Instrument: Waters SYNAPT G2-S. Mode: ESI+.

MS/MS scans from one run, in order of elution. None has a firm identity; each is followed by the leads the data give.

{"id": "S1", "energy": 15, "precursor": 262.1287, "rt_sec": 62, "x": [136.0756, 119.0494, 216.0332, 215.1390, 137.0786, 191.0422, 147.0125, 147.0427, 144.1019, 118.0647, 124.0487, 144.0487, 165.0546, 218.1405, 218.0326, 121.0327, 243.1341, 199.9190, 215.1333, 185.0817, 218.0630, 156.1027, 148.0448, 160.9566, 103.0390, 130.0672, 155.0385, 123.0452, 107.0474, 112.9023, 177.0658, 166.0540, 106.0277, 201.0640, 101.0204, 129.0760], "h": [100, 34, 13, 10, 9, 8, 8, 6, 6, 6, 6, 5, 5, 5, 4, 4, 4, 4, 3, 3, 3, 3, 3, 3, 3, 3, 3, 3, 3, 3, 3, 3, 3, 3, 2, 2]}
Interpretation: Formula candidates: C11H20NO6+ (score 0.39, explains 47%).

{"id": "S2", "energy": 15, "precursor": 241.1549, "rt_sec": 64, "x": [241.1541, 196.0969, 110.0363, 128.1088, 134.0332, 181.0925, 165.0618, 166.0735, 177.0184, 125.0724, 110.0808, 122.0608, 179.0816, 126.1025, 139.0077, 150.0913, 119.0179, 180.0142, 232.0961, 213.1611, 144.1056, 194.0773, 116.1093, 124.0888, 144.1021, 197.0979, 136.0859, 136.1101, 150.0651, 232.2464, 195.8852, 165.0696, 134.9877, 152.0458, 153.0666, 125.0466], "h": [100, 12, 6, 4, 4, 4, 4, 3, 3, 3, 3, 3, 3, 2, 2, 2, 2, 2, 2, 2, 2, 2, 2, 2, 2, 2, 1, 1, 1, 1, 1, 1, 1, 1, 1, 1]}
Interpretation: Ion formula probably C12H21N2O3+. This scan alone may not settle the call.

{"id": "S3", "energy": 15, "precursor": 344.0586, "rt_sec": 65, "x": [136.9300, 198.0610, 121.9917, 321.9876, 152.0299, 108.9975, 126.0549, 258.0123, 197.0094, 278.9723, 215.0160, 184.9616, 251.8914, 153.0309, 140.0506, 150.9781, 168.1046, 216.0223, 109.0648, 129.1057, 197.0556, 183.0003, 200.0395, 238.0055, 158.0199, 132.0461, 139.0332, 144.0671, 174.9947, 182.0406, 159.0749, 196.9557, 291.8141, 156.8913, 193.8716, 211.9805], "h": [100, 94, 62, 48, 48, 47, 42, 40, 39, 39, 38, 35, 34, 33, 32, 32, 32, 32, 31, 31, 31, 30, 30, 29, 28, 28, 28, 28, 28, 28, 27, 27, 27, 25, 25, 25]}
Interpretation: Ion formula probably C11H15NNaO10+. This spectrum alone may not be enough to confirm it. Much of the strong signal is not assigned to this ion.

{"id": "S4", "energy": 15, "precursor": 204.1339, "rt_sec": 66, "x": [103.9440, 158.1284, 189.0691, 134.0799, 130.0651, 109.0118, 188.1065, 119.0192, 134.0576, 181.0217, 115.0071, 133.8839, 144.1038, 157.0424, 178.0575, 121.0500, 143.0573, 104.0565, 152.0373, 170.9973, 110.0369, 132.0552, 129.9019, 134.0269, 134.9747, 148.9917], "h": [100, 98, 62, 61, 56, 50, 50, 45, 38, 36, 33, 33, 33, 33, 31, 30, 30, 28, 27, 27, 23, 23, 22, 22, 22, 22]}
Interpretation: Neutral losses: CH2O2 to 158.1284. Small ions: 134.0799 C5H12NO3+.

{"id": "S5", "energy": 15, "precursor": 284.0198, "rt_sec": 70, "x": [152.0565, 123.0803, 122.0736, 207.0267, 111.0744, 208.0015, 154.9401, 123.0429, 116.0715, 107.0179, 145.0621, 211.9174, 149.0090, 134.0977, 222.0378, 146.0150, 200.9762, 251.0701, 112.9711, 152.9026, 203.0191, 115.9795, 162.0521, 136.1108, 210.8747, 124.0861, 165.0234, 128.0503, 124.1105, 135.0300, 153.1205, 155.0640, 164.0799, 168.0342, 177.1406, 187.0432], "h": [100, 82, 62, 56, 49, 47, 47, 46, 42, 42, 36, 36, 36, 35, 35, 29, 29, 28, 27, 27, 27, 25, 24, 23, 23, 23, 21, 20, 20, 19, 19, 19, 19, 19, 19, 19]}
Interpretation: Ion formula probably C9H11NNaO6S+. Another ion of the same compound would help confirm this.

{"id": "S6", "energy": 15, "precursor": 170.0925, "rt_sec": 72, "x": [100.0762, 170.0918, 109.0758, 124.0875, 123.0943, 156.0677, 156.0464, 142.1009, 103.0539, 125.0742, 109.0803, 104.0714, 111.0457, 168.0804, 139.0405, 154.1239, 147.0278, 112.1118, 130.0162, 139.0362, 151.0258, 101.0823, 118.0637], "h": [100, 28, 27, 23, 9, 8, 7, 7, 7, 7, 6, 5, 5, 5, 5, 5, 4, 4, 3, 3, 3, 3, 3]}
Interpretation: Likely formula C7H11N3O2 ([M+H]+, ion C7H12N3O2+). This scan alone may not settle the call.
Ranked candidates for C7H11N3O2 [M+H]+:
- c1nc(CN2CCOCC2)no1 (in silico): 0.07
- 1-(1,2,4-oxadiazol-3-ylmethyl)pyrrolidin-3-ol, OC1CCN(Cc2ncon2)C1: 0.04
- not listed: 0.89

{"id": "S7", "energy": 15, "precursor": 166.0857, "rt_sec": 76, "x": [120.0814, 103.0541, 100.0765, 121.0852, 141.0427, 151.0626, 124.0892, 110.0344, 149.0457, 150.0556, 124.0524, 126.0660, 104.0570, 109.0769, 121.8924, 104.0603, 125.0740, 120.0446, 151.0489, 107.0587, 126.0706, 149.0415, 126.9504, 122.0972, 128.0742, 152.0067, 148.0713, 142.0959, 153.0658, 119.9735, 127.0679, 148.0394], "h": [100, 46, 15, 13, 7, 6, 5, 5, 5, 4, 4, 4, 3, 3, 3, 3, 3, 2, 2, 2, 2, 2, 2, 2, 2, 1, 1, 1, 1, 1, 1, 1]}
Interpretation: Likely formula C9H11NO2 ([M+H]+, ion C9H12NO2+).
Ranked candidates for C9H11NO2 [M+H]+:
- Phenylalanine, NC(Cc1ccccc1)C(=O)O: 0.10
- Atrolactamide, CC(O)(C(N)=O)c1ccccc1: 0.06
- not listed: 0.84

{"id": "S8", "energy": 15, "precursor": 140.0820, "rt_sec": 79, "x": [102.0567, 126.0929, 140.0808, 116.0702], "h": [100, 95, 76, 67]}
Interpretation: Ion formula probably C6H10N3O+. Much of the strong signal is not assigned to this ion.

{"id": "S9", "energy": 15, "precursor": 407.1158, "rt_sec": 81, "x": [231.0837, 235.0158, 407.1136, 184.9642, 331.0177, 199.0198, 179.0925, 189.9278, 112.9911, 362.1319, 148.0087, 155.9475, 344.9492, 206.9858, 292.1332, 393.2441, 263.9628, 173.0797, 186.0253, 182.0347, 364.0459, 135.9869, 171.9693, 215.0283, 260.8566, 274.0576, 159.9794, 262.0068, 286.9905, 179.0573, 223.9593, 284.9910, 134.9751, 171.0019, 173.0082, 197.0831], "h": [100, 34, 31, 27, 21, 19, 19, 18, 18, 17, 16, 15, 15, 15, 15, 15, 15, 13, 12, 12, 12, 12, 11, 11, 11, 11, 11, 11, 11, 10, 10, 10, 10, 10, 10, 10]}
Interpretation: Ion formula probably C14H24NaO12+. This scan alone may not settle the call. Much of the strong signal is not assigned to this ion.

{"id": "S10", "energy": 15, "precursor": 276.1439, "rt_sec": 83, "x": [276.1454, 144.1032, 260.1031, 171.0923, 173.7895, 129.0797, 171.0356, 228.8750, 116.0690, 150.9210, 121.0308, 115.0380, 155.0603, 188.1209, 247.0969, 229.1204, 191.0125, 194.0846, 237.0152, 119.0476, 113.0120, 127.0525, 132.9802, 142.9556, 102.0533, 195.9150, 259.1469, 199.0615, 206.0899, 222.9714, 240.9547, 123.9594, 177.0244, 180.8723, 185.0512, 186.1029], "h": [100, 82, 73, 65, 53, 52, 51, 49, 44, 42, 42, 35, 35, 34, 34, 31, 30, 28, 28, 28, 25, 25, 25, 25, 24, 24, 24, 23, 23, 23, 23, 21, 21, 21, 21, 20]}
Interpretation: Neutral losses: C5H8O4 to 144.1032. Small ions: 144.1032 C7H14NO2+.

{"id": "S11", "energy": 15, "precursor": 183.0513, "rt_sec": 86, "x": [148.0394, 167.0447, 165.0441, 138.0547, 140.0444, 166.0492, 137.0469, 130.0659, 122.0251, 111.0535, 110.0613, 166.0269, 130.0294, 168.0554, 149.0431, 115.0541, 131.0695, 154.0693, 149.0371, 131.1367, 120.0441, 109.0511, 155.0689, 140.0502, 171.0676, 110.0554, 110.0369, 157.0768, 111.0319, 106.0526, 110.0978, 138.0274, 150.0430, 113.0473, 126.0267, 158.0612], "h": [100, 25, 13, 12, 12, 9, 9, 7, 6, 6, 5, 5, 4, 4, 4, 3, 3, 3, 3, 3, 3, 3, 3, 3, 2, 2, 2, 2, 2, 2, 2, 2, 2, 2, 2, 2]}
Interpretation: Ion formula probably C6H7N4O3+. This scan alone may not settle the call.
Ranked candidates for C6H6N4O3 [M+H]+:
- 7-Methyluric acid, Cn1c(=O)[nH]c2[nH]c(=O)[nH]c(=O)c21: 0.26
- O=CNN=Cc1c[nH]c(=O)[nH]c1=O: 0.06
- 9-Methyluric acid, Cn1c(=O)[nH]c2c(=O)[nH]c(=O)[nH]c21: 0.03
- not listed: 0.65

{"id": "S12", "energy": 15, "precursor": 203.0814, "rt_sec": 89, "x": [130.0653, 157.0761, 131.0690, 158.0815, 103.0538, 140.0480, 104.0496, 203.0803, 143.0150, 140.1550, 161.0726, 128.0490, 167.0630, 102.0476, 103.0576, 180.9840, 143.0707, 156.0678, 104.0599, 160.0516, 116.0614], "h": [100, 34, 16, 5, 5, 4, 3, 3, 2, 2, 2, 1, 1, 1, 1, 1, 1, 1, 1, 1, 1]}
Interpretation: Likely formula C11H10N2O2 ([M+H]+, ion C11H11N2O2+).
Ranked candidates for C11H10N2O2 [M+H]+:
- Imino-tryptophan, N=C(Cc1c[nH]c2ccccc12)C(=O)O: 0.09
- 2-(1H-1,4-benzodiazepin-3-yl)acetic acid, O=C(O)CC1=CNc2ccccc2C=N1: 0.03
- not listed: 0.88

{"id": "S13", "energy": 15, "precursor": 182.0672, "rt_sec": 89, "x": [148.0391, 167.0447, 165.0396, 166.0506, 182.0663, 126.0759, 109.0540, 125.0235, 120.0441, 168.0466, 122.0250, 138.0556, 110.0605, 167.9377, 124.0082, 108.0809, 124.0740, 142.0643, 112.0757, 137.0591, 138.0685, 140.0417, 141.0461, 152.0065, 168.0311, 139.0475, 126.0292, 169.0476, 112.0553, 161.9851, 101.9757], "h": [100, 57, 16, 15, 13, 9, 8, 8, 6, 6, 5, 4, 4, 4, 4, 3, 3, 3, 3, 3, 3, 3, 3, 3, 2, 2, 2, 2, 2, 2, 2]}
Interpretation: Likely formula C6H7N5O2 ([M+H]+, ion C6H8N5O2+).

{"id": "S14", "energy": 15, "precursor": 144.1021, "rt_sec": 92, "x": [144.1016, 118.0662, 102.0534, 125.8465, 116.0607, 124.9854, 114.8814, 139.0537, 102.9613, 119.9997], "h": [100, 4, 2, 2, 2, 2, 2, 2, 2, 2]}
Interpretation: Ion formula probably C7H14NO2+.

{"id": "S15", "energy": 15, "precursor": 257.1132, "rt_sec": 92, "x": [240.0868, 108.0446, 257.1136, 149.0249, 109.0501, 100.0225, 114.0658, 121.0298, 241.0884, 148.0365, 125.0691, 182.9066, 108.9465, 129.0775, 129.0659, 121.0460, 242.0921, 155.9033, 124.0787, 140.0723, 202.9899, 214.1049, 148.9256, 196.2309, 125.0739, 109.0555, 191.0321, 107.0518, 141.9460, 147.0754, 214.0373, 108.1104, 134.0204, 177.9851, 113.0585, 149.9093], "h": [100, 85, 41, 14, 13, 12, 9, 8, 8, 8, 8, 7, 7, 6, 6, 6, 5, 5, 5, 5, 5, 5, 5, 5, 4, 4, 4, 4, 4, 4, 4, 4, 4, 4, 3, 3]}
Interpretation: Ion formula probably C11H17N2O5+.
Ranked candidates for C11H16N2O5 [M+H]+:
- 1-(beta-Ribofuranosyl)-1,4-dihydronicotinamide, NC(=O)C1=CN(C2OC(CO)C(O)C2O)C=CC1: 0.38
- not listed: 0.62

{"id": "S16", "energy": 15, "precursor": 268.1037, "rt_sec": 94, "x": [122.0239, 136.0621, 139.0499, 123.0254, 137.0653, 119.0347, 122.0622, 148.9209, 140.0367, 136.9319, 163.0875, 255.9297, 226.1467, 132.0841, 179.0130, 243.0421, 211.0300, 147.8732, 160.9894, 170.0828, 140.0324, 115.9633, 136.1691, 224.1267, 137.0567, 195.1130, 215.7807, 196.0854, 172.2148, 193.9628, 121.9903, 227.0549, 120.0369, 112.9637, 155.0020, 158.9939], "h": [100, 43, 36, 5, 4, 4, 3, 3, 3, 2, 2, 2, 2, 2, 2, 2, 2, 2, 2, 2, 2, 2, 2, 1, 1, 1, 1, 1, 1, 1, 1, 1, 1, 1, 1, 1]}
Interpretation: Tentatively Adenosine, Nc1ncnc2c1ncn2C1OC(CO)C(O)C1O or a related isomer (C10H13N5O4, [M+H]+).
Ranked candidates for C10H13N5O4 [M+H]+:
- Adenosine, Nc1ncnc2c1ncn2C1OC(CO)C(O)C1O: 0.37
- Nc1nncc2c1ncn2C1(O)C(O)COC1CO: 0.20
- 4-(6-aminopurin-9-yl)-2-(hydroxymethyl)oxolane-3,4-diol, Nc1ncnc2c1ncn2C1(O)COC(CO)C1O: 0.04
- not listed: 0.39
